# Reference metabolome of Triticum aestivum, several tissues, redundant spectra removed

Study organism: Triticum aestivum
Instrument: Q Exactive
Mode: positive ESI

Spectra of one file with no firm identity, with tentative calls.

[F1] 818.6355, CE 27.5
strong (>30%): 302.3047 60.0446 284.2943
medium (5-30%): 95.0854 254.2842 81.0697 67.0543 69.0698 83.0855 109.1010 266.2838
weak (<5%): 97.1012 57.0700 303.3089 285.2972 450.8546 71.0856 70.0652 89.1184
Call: Fragments with one fitting formula: 109.1010 C8H13+, 95.0854 C7H11+, 83.0855 C6H11+, 81.0697 C6H9+, 69.0698 C5H9+, 67.0543 C5H7+, 60.0446 C2H6NO+.

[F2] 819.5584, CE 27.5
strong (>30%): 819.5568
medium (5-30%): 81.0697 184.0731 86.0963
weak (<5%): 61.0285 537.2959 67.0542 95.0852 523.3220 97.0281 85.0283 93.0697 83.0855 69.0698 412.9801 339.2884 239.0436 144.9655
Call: Fragments with one fitting formula: 97.0281 C5H5O2+, 95.0852 C7H11+, 93.0697 C7H9+, 86.0963 C5H12N+, 85.0283 C4H5O2+, 83.0855 C6H11+, 81.0697 C6H9+, 69.0698 C5H9+, 67.0542 C5H7+, 61.0285 C2H5O2+.

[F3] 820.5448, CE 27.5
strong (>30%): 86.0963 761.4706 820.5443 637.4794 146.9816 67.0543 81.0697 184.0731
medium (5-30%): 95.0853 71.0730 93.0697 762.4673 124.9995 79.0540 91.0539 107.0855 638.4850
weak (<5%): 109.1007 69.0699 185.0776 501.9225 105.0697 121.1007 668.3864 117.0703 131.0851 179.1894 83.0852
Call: Ion C44H80NNaO9P+, likely [M+Na]+ of C44H80NO9P; structure open.
Peak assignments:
  820.5443 C44H80NNaO9P+ precursor
  762.4673 C40H70NNaO9P+ loss of C4H10
  761.4706 C41H71NaO9P+ loss of C3H9N
  146.9816 C2H5NaO4P+
  109.1007 C8H13+
  107.0855 C8H11+
  95.0853 C7H11+
  93.0697 C7H9+
  91.0539 C7H7+
  86.0963 C5H12N+
  81.0697 C6H9+
  79.0540 C6H7+
  69.0699 C5H9+
  67.0543 C5H7+

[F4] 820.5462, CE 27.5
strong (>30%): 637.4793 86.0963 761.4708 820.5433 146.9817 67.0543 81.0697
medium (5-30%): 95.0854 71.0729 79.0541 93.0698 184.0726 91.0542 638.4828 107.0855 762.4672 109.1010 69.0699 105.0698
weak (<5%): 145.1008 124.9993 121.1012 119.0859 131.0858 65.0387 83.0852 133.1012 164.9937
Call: Ion C44H80NNaO9P+, likely [M+Na]+ of C44H80NO9P; structure open.
Peak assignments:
  820.5433 C44H80NNaO9P+ precursor
  762.4672 C40H70NNaO9P+ loss of C4H10
  761.4708 C41H71NaO9P+ loss of C3H9N
  146.9817 C2H5NaO4P+
  109.1010 C8H13+
  107.0855 C8H11+
  105.0698 C8H9+
  95.0854 C7H11+
  93.0698 C7H9+
  91.0542 C7H7+
  86.0963 C5H12N+
  81.0697 C6H9+
  79.0541 C6H7+
  69.0699 C5H9+
  67.0543 C5H7+

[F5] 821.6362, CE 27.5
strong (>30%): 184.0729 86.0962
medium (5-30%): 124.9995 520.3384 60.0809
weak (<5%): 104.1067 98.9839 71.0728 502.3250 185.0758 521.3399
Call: Fragments with one fitting formula: 86.0962 C5H12N+, 60.0809 C3H10N+.

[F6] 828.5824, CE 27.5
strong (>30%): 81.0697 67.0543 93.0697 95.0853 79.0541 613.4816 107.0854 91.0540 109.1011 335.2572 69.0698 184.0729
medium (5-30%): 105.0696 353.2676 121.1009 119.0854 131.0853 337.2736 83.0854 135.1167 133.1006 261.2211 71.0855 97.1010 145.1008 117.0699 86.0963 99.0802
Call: Fragments with one fitting formula: 145.1008 C11H13+, 135.1167 C10H15+, 133.1006 C10H13+, 131.0853 C10H11+, 121.1009 C9H13+, 119.0854 C9H11+, 117.0699 C9H9+, 109.1011 C8H13+, 107.0854 C8H11+, 105.0696 C8H9+, 99.0802 C6H11O+, 97.1010 C7H13+, 95.0853 C7H11+, 93.0697 C7H9+, 91.0540 C7H7+, 86.0963 C5H12N+, 83.0854 C6H11+, 81.0697 C6H9+, 79.0541 C6H7+, 71.0855 C5H11+, 69.0698 C5H9+, 67.0543 C5H7+. Possible markers: 91.0540 (benzyl or tropylium).

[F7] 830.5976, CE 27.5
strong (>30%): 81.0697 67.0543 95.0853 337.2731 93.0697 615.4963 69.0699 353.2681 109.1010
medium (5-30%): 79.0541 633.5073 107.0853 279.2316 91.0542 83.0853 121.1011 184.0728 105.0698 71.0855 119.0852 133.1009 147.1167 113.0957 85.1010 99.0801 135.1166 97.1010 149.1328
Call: Fragments with one fitting formula: 149.1328 C11H17+, 147.1167 C11H15+, 135.1166 C10H15+, 133.1009 C10H13+, 121.1011 C9H13+, 119.0852 C9H11+, 113.0957 C7H13O+, 109.1010 C8H13+, 107.0853 C8H11+, 105.0698 C8H9+, 99.0801 C6H11O+, 97.1010 C7H13+, 95.0853 C7H11+, 93.0697 C7H9+, 91.0542 C7H7+, 85.1010 C6H13+, 83.0853 C6H11+, 81.0697 C6H9+, 79.0541 C6H7+, 71.0855 C5H11+, 69.0699 C5H9+, 67.0543 C5H7+. Possible markers: 91.0542 (benzyl or tropylium).

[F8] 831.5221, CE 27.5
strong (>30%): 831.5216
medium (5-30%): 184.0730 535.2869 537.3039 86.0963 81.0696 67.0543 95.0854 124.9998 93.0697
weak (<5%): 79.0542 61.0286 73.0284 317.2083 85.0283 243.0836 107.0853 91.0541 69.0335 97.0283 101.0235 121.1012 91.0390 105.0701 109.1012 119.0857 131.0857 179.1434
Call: Fragments with one fitting formula: 131.0857 C10H11+, 121.1012 C9H13+, 119.0857 C9H11+, 109.1012 C8H13+, 107.0853 C8H11+, 105.0701 C8H9+, 101.0235 C4H5O3+, 97.0283 C5H5O2+, 95.0854 C7H11+, 93.0697 C7H9+, 91.0541 C7H7+, 91.0390 C3H7O3+, 86.0963 C5H12N+, 85.0283 C4H5O2+, 81.0696 C6H9+, 79.0542 C6H7+, 73.0284 C3H5O2+, 69.0335 C4H5O+, 67.0543 C5H7+, 61.0286 C2H5O2+. Possible markers: 91.0541 (benzyl or tropylium).

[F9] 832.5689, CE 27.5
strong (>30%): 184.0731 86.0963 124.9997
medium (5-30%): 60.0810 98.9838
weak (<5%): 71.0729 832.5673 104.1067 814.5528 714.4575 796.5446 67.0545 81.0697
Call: Best ion formula, uncertain: C44H83NO11P+. Class: Glycerophospholipids.
Peak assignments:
  832.5673 C44H83NO11P+ precursor
  184.0731 C5H15NO4P+
  124.9997 C2H6O4P+
  104.1067 C5H14NO+
  98.9838 H4O4P+
  86.0963 C5H12N+
  60.0810 C3H10N+

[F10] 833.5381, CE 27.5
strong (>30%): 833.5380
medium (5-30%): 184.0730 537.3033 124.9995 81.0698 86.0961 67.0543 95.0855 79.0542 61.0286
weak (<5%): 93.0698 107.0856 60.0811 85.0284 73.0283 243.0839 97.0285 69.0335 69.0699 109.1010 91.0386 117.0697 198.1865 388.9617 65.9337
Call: Fragments with one fitting formula: 117.0697 C9H9+, 109.1010 C8H13+, 107.0856 C8H11+, 97.0285 C5H5O2+, 95.0855 C7H11+, 93.0698 C7H9+, 91.0386 C3H7O3+, 86.0961 C5H12N+, 85.0284 C4H5O2+, 81.0698 C6H9+, 79.0542 C6H7+, 73.0283 C3H5O2+, 69.0699 C5H9+, 69.0335 C4H5O+, 67.0543 C5H7+, 61.0286 C2H5O2+, 60.0811 C3H10N+.

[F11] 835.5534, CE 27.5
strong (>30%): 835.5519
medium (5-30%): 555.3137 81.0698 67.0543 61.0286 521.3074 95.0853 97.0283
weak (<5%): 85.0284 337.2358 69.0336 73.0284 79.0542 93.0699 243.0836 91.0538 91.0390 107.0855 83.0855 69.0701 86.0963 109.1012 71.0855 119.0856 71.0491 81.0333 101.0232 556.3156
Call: Fragments with one fitting formula: 119.0856 C9H11+, 109.1012 C8H13+, 107.0855 C8H11+, 101.0232 C4H5O3+, 97.0283 C5H5O2+, 95.0853 C7H11+, 93.0699 C7H9+, 91.0538 C7H7+, 91.0390 C3H7O3+, 86.0963 C5H12N+, 85.0284 C4H5O2+, 83.0855 C6H11+, 81.0698 C6H9+, 81.0333 C5H5O+, 79.0542 C6H7+, 73.0284 C3H5O2+, 71.0855 C5H11+, 71.0491 C4H7O+, 69.0701 C5H9+, 69.0336 C4H5O+, 67.0543 C5H7+, 61.0286 C2H5O2+. Possible markers: 91.0538 (benzyl or tropylium), 86.0963 (leucine or isoleucine immonium).

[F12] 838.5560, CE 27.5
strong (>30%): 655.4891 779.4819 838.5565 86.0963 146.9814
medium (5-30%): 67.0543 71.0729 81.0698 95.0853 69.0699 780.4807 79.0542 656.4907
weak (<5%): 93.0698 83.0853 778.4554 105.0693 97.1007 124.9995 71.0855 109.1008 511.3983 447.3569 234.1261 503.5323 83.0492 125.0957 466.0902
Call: Neutral losses: C3H9N to 779.4819. Fragments with one fitting formula: 95.0853 C7H11+, 86.0963 C5H12N+, 81.0698 C6H9+, 79.0542 C6H7+, 69.0699 C5H9+, 67.0543 C5H7+. Possible markers: 86.0963 (leucine or isoleucine immonium). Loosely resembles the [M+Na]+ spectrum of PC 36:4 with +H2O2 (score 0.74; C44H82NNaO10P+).

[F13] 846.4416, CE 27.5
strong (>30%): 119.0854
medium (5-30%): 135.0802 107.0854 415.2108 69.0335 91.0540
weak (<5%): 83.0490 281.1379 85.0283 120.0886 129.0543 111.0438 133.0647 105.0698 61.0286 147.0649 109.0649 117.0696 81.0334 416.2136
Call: Fragments with one fitting formula: 135.0802 C9H11O+, 119.0854 C9H11+, 107.0854 C8H11+, 91.0540 C7H7+, 69.0335 C4H5O+.

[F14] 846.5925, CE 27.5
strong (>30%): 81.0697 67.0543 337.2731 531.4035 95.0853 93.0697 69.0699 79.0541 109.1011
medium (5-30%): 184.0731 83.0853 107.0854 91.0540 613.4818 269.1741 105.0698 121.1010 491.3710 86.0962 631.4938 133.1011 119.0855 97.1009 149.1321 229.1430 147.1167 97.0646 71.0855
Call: Fragments with one fitting formula: 149.1321 C11H17+, 147.1167 C11H15+, 133.1011 C10H13+, 121.1010 C9H13+, 119.0855 C9H11+, 109.1011 C8H13+, 107.0854 C8H11+, 105.0698 C8H9+, 97.1009 C7H13+, 97.0646 C6H9O+, 95.0853 C7H11+, 93.0697 C7H9+, 91.0540 C7H7+, 86.0962 C5H12N+, 83.0853 C6H11+, 81.0697 C6H9+, 79.0541 C6H7+, 71.0855 C5H11+, 69.0699 C5H9+, 67.0543 C5H7+. Possible markers: 91.0540 (benzyl or tropylium).

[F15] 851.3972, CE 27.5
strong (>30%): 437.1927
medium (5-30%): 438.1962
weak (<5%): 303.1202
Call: Best ion formula, uncertain: C48H60NaO12+.
Peak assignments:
  437.1927 C24H30NaO6+

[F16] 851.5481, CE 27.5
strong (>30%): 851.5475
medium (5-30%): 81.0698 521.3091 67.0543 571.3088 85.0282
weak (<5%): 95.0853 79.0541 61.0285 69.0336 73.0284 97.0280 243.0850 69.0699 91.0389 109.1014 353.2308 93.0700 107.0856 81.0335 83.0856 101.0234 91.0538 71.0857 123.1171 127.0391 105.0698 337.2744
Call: Ion C45H80NaO13+, likely [M+Na]+ of C45H80O13; structure open.
Peak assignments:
  851.5475 C45H80NaO13+ precursor
  353.2308 C20H33O5+
  337.2744 C21H37O3+
  243.0850 C11H15O6+
  127.0391 C6H7O3+
  123.1171 C9H15+
  109.1014 C8H13+
  107.0856 C8H11+
  105.0698 C8H9+
  101.0234 C4H5O3+
  97.0280 C5H5O2+
  95.0853 C7H11+
  93.0700 C7H9+
  91.0538 C7H7+
  91.0389 C3H7O3+
  85.0282 C4H5O2+
  83.0856 C6H11+
  81.0698 C6H9+
  81.0335 C5H5O+
  79.0541 C6H7+
  73.0284 C3H5O2+
  71.0857 C5H11+
  69.0699 C5H9+
  69.0336 C4H5O+
  67.0543 C5H7+
  61.0285 C2H5O2+

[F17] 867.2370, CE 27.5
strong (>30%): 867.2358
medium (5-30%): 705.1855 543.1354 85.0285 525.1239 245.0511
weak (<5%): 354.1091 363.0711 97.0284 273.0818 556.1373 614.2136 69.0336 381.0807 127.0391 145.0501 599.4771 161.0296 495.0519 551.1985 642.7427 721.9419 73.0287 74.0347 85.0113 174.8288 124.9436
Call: Neutral losses: C6H10O5 to 705.1855. Fragments with one fitting formula: 127.0391 C6H7O3+, 97.0284 C5H5O2+, 85.0285 C4H5O2+, 73.0287 C3H5O2+, 69.0336 C4H5O+.

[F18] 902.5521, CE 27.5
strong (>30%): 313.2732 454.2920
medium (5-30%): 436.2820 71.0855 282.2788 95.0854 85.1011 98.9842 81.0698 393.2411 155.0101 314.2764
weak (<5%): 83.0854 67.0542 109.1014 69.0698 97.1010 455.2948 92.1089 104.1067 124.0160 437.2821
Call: Fragments with one fitting formula: 95.0854 C7H11+, 85.1011 C6H13+, 81.0698 C6H9+, 71.0855 C5H11+.

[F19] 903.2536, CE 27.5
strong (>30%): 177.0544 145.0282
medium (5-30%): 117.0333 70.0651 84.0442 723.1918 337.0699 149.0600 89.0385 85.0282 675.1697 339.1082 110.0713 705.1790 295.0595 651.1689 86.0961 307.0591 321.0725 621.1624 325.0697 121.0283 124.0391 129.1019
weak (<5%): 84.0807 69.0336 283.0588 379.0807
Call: Neutral losses: C6H12O6 to 723.1918. Fragments with one fitting formula: 129.1019 C6H13N2O+, 124.0391 C6H6NO2+, 110.0713 C5H8N3+, 89.0385 C7H5+, 86.0961 C5H12N+, 85.0282 C4H5O2+, 84.0442 C4H6NO+, 70.0651 C4H8N+. Possible markers: 70.0651 (proline immonium).
